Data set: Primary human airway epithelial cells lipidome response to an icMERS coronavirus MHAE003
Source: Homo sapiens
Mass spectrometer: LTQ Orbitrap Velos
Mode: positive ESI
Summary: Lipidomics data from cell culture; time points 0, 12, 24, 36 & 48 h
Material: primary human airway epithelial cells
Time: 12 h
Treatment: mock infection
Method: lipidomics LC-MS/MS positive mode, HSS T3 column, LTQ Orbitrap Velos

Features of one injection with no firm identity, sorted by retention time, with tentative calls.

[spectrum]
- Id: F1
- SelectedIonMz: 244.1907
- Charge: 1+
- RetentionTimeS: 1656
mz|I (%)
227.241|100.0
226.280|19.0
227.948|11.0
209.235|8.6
Best ion formula, uncertain: C13H26NO3+. Some main peaks are unassigned, so the spectrum may be mixed.

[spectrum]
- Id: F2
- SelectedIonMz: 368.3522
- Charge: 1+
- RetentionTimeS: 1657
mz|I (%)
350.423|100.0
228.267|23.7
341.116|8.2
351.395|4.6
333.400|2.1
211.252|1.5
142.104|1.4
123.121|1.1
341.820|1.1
Best ion formula, uncertain: C23H46NO2+. Some main peaks are unassigned, so the spectrum may be mixed.

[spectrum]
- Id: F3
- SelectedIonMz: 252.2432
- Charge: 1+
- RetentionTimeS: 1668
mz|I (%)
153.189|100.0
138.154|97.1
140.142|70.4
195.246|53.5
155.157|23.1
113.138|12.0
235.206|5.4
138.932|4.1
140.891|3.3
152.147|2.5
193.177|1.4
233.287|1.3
Ion formula C15H30N3+; adduct and structure open. A better scan would help confirm this. Some main peaks are unassigned, so the spectrum may be mixed.

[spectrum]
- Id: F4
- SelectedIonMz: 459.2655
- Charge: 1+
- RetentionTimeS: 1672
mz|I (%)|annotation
403.203|100.0|C23H32O4P+ (loss of C4H8)
347.141|26.5|C19H24O4P+
309.279|10.1|
459.265|9.2|precursor
291.078|3.4|
Best ion formula, uncertain: C27H40O4P+.

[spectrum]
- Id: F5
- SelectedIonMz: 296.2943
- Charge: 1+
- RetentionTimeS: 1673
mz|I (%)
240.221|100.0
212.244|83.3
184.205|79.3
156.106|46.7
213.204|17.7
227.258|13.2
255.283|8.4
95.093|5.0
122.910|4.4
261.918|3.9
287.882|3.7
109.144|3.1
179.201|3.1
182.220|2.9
Best ion formula, uncertain: C19H38NO+. Some main peaks are unassigned, so the spectrum may be mixed.

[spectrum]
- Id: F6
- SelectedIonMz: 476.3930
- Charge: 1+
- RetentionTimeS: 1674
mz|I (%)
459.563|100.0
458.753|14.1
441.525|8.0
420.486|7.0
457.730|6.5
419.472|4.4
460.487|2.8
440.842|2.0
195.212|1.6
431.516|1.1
Best ion formula, uncertain: C26H54NO6+. A better scan would help confirm this. Some main peaks are unassigned, so the spectrum may be mixed.

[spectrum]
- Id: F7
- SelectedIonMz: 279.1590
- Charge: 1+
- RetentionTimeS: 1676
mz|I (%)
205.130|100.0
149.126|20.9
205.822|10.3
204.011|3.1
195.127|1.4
Ion formula C16H23O4+; adduct and structure open. A better scan would help confirm this. Some main peaks are unassigned, so the spectrum may be mixed.

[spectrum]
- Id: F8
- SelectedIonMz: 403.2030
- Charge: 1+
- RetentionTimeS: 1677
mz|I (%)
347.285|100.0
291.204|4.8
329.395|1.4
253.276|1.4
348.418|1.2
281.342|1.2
Best ion formula, uncertain: C23H32O4P+. A better scan would help confirm this. Some main peaks are unassigned, so the spectrum may be mixed.

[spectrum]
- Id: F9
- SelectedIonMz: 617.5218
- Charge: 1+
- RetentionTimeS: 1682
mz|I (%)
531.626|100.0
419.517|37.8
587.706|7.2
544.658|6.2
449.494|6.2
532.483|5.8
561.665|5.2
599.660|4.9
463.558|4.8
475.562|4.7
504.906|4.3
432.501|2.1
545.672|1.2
Reads as inorganic or metal-containing ion. A better scan would help confirm this.

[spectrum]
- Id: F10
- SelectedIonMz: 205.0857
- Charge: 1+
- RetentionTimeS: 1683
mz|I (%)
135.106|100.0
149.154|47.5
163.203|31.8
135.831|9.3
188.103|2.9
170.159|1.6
Ion formula C12H13O3+; adduct and structure open. A better scan would help confirm this. Some main peaks are unassigned, so the spectrum may be mixed.

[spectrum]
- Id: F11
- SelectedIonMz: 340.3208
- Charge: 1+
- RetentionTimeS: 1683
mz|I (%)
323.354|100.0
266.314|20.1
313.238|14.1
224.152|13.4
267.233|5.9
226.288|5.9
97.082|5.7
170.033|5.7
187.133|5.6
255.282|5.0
Best ion formula, uncertain: C21H42NO2+. Some main peaks are unassigned, so the spectrum may be mixed.

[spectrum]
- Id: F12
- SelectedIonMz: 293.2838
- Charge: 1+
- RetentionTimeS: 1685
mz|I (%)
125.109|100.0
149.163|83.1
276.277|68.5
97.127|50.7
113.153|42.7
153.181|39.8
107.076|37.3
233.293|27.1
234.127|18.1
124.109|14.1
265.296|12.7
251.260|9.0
Ion formula C20H37O+; adduct and structure open. A better scan would help confirm this. Some main peaks are unassigned, so the spectrum may be mixed.

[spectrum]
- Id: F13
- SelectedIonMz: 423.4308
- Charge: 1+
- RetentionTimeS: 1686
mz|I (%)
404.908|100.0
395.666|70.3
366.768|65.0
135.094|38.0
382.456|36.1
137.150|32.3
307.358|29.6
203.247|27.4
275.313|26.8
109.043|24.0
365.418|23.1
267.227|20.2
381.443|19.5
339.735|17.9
Best ion formula, uncertain: C27H55N2O+. A better scan would help confirm this. Some main peaks are unassigned, so the spectrum may be mixed.

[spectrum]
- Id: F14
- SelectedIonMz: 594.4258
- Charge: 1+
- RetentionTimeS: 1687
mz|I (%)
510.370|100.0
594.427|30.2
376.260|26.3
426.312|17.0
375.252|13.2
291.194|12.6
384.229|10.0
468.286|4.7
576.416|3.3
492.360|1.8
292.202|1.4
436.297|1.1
Candidate ion formulas, none certain: C34H61NO5P+ (score 0.40, explains 100%); C36H56N3O4+ (score 0.09, explains 100%).

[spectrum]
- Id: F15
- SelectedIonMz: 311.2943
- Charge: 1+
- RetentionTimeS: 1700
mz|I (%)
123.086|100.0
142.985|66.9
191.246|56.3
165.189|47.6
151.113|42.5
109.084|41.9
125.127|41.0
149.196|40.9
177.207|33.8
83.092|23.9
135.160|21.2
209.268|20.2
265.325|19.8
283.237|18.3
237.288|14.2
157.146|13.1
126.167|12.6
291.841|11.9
Ion formula C20H39O2+; adduct and structure open. A better scan would help confirm this.
